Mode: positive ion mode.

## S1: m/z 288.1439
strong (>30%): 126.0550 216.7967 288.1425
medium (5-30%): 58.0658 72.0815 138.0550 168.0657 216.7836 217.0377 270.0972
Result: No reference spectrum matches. No formula scored well. Small ions: 168.0657 C8H10NO3+, 138.0550 C7H8NO2+, 126.0550 C6H8NO2+. RT 1.8 min.

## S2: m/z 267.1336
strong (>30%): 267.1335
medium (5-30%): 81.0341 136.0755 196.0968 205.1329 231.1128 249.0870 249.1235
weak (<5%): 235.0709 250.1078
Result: C13H19N2O4+; most likely C13H18N2O4 as [M+H]+. No structure assigned. Estimated probability 0.72. RT 1.8 min.
Assigned peaks: 81.0341 = C5H5O+; 136.0755 = C8H10NO+; 196.0968 = C10H14NO3+; 231.1128 = C13H15N2O2+; 249.1235 = C13H17N2O3+; 250.1078 = C13H16NO4+; 267.1335 = precursor
Chance of each structure for C13H18N2O4 [M+H]+: 2-(4-aminobutanoylamino)-3-(4-hydroxyphenyl)propanoic acid, NCCCC(=O)NC(Cc1ccc(O)cc1)C(=O)O: 19%; CC(CC(N)=O)NC(Cc1ccc(O)cc1)C(=O)O: 10%; jenamidine B, CC(=CC(C)O)C1=CC(=O)N2CCCC(=O)C2(O)N1: 4%; not listed: 67%

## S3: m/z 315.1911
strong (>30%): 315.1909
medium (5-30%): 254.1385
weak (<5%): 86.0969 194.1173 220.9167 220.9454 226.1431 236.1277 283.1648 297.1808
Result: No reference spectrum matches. No formula scored well. Neutral losses: H2O to 297.1808, CH4O to 283.1648. Small ions: 86.0969 C5H12N+. Possible markers: 86.0969 (leucine or isoleucine immonium). RT 2.1 min.

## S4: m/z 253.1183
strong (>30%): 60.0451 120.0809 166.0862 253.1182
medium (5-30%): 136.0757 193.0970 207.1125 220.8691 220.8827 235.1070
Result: [M+H]+ of C12H16N2O4; a weak lead is Ser-phe, NC(CO)C(=O)NC(Cc1ccccc1)C(=O)O or something close to it. Likely class: Carboxylic acids and derivatives. Estimated probability 0.63. RT 1.8 min.
Assigned peaks: 60.0451 = C2H6NO+; 120.0809 = C8H10N+; 136.0757 = C8H10NO+; 166.0862 = C9H12NO2+; 193.0970 = C10H13N2O2+; 207.1125 = C11H15N2O2+; 253.1182 = precursor
Chance of each structure for C12H16N2O4 [M+H]+: Ser-phe, NC(CO)C(=O)NC(Cc1ccccc1)C(=O)O: 63%; not listed: 37%

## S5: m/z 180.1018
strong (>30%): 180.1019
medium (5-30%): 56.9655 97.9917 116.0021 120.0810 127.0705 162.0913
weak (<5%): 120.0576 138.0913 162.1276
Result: C10H14NO2+; most likely C10H13NO2 as [M+H]+. No structure assigned. RT 1.7 min.

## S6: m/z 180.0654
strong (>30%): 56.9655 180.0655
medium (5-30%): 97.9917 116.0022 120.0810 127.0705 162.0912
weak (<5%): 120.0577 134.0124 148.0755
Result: Best ion formula, uncertain: C9H10NO3+. The call may need more than this one scan. RT 1.8 min.

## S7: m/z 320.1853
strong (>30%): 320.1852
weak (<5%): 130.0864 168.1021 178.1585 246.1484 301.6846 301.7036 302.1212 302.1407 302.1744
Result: Best ion formula, uncertain: C18H26NO4+. RT 2.0 min.

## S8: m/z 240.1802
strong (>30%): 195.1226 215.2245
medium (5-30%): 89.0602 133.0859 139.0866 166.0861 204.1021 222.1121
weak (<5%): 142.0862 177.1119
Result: C10H26NO5+; most likely C10H22O5 as [M+NH4]+. No structure assigned. Likely class: Organooxygen compounds. Estimated probability 0.80. RT 2.0 min.
Assigned peaks: 89.0602 = C4H9O2+; 177.1119 = C8H17O4+; 195.1226 = C8H19O5+
Chance of each structure for C10H22O5 [M+NH4]+: 3,6,9,12-Tetraoxatetradecan-1-ol, CCOCCOCCOCCOCCO: 49%; not listed: 51%

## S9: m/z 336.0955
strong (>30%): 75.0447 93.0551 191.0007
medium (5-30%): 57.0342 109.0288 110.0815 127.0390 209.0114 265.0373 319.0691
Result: [M+NH4]+ of C9H18O10S; a weak lead is O=S(=O)(O)CC1OC(OCC(O)CO)C(O)C(O)C1O or something close to it. Estimated probability 0.68. RT 1.8 min.
Assigned peaks: 57.0342 = C3H5O+; 75.0447 = C3H7O2+; 93.0551 = C3H9O3+; 109.0288 = C6H5O2+; 127.0390 = C6H7O3+; 191.0007 = C6H7O5S+; 209.0114 = C6H9O6S+; 265.0373 = C9H13O7S+; 319.0691 = C9H19O10S+
Chance of each structure for C9H18O10S [M+NH4]+: O=S(=O)(O)CC1OC(OCC(O)CO)C(O)C(O)C1O: 68%; O=S(=O)(O)CC1OC(OC(CO)CO)C(O)C(O)C1O: 9%; not listed: 23%

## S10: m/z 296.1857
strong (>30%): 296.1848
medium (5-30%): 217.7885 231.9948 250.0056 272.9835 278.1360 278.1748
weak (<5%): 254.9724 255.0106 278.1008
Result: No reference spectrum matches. No formula scored well. Neutral losses: H2O to 278.1748. RT 1.8 min.

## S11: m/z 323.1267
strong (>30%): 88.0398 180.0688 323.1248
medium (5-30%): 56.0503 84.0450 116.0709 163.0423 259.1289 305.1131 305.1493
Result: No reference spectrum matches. Tentative formulas, best first: C12H23N2O6S+, score 0.81; C15H20ClN4O2+, score 0.19. The first would be C12H22N2O6S as [M+H]+. If C12H23N2O6S+: fragment formulas: 259.1289 C11H19N2O5+, 180.0688 C6H14NO3S+, 163.0423 C6H11O3S+, 116.0709 C5H10NO2+, 88.0398 C3H6NO2+, 84.0450 C4H6NO+, 56.0503 C3H6N+. RT 2.1 min.

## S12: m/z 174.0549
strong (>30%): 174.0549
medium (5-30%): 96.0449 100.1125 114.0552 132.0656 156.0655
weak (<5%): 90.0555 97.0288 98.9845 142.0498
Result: The ion is C10H8NO2+. RT 1.9 min.

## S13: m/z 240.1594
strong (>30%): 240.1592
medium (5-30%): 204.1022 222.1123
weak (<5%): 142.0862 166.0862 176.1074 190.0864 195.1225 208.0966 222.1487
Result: Best ion formula, uncertain: C13H22NO3+. RT 2.1 min.

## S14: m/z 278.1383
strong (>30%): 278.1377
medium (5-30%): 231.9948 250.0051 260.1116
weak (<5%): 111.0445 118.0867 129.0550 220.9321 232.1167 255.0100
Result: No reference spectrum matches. No formula scored well. Small ions: 129.0550 C6H9O3+, 118.0867 C5H12NO2+, 111.0445 C6H7O2+. RT 1.8 min.

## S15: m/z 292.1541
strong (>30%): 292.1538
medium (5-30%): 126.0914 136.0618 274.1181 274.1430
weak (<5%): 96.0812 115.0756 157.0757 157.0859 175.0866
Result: Best ion formula, uncertain: C16H22NO4+. RT 2.1 min.

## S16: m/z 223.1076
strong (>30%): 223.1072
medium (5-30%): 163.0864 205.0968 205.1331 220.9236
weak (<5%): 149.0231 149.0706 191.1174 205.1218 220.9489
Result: C11H15N2O3+; most likely C11H14N2O3 as [M+H]+. No structure assigned. RT 2.0 min.

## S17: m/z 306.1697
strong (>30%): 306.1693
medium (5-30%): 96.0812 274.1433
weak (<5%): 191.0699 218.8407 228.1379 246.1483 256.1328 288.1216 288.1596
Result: C17H24NO4+; most likely C17H23NO4 as [M+H]+. No structure assigned. Estimated probability 0.79. RT 2.0 min.
Assigned peaks: 96.0812 = C6H10N+; 191.0699 = C11H11O3+; 228.1379 = C15H18NO+; 256.1328 = C16H18NO2+; 274.1433 = C16H20NO3+; 288.1596 = C17H22NO3+; 306.1693 = precursor
Chance of each structure for C17H23NO4 [M+H]+: COC1CC=C2CCN3CCCC4(O)COC(=O)C=C4C23C1: 19%; not listed: 81%

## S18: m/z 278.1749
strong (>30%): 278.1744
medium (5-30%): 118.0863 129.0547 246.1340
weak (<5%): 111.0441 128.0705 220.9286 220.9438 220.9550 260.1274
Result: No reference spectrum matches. No formula scored well. Small ions: 129.0547 C6H9O3+, 128.0705 C6H10NO2+, 118.0863 C5H12NO2+, 111.0441 C6H7O2+. RT 2.0 min.

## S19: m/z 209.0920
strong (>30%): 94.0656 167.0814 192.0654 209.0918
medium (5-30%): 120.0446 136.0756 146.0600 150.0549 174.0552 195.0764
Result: [M+H]+ of C10H12N2O3; probably Kynurenine, Nc1ccccc1C(=O)CC(N)C(=O)O or a near isomer. Estimated probability 0.81. RT 1.7 min.
Assigned peaks: 94.0656 = C6H8N+; 120.0446 = C7H6NO+; 136.0756 = C8H10NO+; 146.0600 = C9H8NO+; 150.0549 = C8H8NO2+; 167.0814 = C8H11N2O2+; 174.0552 = C10H8NO2+; 192.0654 = C10H10NO3+; 195.0764 = C9H11N2O3+; 209.0918 = precursor
Chance of each structure for C10H12N2O3 [M+H]+: Kynurenine, Nc1ccccc1C(=O)CC(N)C(=O)O: 18%; not listed: 82%

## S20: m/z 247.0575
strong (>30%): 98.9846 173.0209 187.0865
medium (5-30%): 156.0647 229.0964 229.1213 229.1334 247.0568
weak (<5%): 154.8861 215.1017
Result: C6H16O8P+; most likely C6H15O8P as [M+H]+. No structure assigned. Estimated probability 0.85. RT 1.9 min.
Assigned peaks: 98.9846 = H4O4P+; 173.0209 = C3H10O6P+; 247.0568 = precursor
Chance of each structure for C6H15O8P [M+H]+: glycero-3-phospho-(1'-glycerol), O=P(O)(OCC(O)CO)OCC(O)CO: 38%; bis(1,3-dihydroxypropan-2-yl) hydrogen phosphate, O=P(O)(OC(CO)CO)OC(CO)CO: 5%; not listed: 57%

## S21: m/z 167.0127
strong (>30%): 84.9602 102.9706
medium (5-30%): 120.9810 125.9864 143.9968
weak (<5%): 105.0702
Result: Likely inorganic or metal-containing ion. Estimated probability 0.80. RT 1.9 min.

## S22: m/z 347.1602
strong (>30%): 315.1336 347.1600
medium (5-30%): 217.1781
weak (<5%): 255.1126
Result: [M+H]+ of C18H22N2O5; a weak lead is COc1cc(-c2nc3c(n2O)C(=O)CC(C)(C)C3)cc(OC)c1OC or something close to it. Estimated probability 0.50. RT 2.1 min.
Assigned peaks: 255.1126 = C15H15N2O2+; 315.1336 = C17H19N2O4+; 347.1600 = precursor

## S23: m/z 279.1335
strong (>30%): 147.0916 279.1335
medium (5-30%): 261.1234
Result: [M+H]+ of C14H18N2O4; a weak lead is alpha-ribazole, Cc1cc2ncn(C3OC(CO)C(O)C3O)c2cc1C or something close to it. Estimated probability 0.53. RT 2.1 min.
Assigned peaks: 147.0916 = C9H11N2+; 261.1234 = C14H17N2O3+; 279.1335 = precursor
Chance of each structure for C14H18N2O4 [M+H]+: alpha-ribazole, Cc1cc2ncn(C3OC(CO)C(O)C3O)c2cc1C: 48%; not listed: 52%

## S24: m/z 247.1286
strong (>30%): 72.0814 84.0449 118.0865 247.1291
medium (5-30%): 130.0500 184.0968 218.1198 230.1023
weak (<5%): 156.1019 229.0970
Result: [M+H]+ of C10H18N2O5, probably gamma-glutamylvaline, CC(C)C(NC(=O)CCC(N)C(=O)O)C(=O)O. Estimated probability 0.70. RT 1.8 min.
Assigned peaks: 72.0814 = C4H10N+ valine immonium; 84.0449 = C4H6NO+; 118.0865 = C5H12NO2+ from *NC(C(=O)O)C(C)C; 130.0500 = C5H8NO3+ from *C(=O)CCC(N)C(=O)O; 156.1019 = C8H14NO2+; 184.0968 = C9H14NO3+; 230.1023 = C10H16NO5+; 247.1291 = precursor
Chance of each structure for C10H18N2O5 [M+H]+: gamma-glutamylvaline, CC(C)C(NC(=O)CCC(N)C(=O)O)C(=O)O: 70%; 2-amino-5-[[(1S)-1-carboxybutyl]amino]-5-oxopentanoic acid, CCCC(NC(=O)CCC(N)C(=O)O)C(=O)O: 4%; not listed: 26%

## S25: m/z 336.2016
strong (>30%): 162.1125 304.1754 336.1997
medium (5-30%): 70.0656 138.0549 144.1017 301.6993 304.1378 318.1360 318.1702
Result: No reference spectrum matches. Tentative formulas, best first: C15H30NO7+, score 0.79. If C15H30NO7+: peaks explained: 304.1754 C14H26NO6+, 162.1125 C7H16NO3+. Neutral losses: CH4O to 304.1754. RT 1.7 min.

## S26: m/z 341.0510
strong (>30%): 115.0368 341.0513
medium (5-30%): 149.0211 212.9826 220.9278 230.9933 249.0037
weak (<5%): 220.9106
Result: [M+Na]+ of C9H18O10S; a weak lead is O=S(=O)(O)CC1OC(OCC(O)CO)C(O)C(O)C1O or something close to it. Likely class: Glycerolipids. Estimated probability 0.70. RT 1.9 min.
Assigned peaks: 115.0368 = C3H8NaO3+; 249.0037 = C6H10NaO7S+; 341.0513 = precursor
Chance of each structure for C9H18O10S [M+Na]+: O=S(=O)(O)CC1OC(OCC(O)CO)C(O)C(O)C1O: 70%; O=S(=O)(O)CC1OC(OC(CO)CO)C(O)C(O)C1O: 13%; not listed: 17%

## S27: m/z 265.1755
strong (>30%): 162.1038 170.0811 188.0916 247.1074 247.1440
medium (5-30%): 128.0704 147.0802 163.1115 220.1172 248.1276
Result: Best ion formula, uncertain: C11H25N2O5+. RT 2.0 min.

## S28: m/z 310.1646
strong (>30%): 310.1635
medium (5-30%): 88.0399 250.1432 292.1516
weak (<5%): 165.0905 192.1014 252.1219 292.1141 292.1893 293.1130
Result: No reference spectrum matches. No formula scored well. Neutral losses: C2H4O2 to 250.1432. Small ions: 88.0399 C3H6NO2+. RT 2.2 min.

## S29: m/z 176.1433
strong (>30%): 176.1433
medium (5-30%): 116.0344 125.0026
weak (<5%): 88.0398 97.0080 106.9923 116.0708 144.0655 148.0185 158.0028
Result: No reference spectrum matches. No formula scored well. RT 2.1 min.

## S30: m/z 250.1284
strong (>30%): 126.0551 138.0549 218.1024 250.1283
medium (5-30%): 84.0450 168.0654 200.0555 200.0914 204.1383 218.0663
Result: C10H20NO6+; most likely C10H19NO6 as [M+H]+. No structure assigned. Likely class: Organooxygen compounds. Estimated probability 0.84. RT 1.7 min.
Assigned peaks: 84.0450 = C4H6NO+; 126.0551 = C6H8NO2+; 138.0549 = C7H8NO2+; 168.0654 = C8H10NO3+; 200.0914 = C9H14NO4+; 218.1024 = C9H16NO5+; 250.1283 = precursor

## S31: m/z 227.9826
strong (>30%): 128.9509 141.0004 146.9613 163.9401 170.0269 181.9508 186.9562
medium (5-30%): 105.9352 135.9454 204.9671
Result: Likely inorganic or metal-containing ion. Estimated probability 0.80. RT 1.7 min.

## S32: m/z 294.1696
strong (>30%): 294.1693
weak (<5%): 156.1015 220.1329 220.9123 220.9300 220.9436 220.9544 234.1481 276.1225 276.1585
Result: Best ion formula, uncertain: C16H24NO4+. RT 1.9 min.

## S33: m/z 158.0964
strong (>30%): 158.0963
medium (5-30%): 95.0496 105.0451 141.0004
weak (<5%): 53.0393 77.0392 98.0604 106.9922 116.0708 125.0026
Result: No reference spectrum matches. No formula scored well. Small ions: 77.0392 C6H5+. RT 2.0 min.

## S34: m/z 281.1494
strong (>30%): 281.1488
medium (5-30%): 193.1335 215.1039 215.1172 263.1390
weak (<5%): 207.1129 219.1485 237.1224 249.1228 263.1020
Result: C14H21N2O4+; most likely C14H20N2O4 as [M+H]+. No structure assigned. Estimated probability 0.81. RT 1.8 min.
Assigned peaks: 193.1335 = C11H17N2O+; 207.1129 = C11H15N2O2+; 215.1039 = C9H15N2O4+; 249.1228 = C13H17N2O3+; 263.1390 = C14H19N2O3+; 281.1488 = precursor
Chance of each structure for C14H20N2O4 [M+H]+: NCCCC(NC(Cc1ccccc1)C(=O)O)C(=O)O: 26%; 2-(5-aminopentanoylamino)-3-(4-hydroxyphenyl)propanoic acid, NCCCCC(=O)NC(Cc1ccc(O)cc1)C(=O)O: 4%; not listed: 70%

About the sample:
Organism listed for the study: Synechococcus and Environmental
Acquired on: Q-Exactive HF
Study design: An interlaboratory comparison of dissolved organic matter (DOM) samples analysed by LC-MS/MS in one lab. Samples include environmental and Synechococcus-derived DOM extracts, with dilution or mixing series, plus blanks and a QC mix.
Preparation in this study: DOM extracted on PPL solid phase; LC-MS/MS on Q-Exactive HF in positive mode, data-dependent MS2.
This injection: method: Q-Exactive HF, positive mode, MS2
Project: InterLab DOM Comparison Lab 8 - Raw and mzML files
Keywords: InterLab DOM Samples
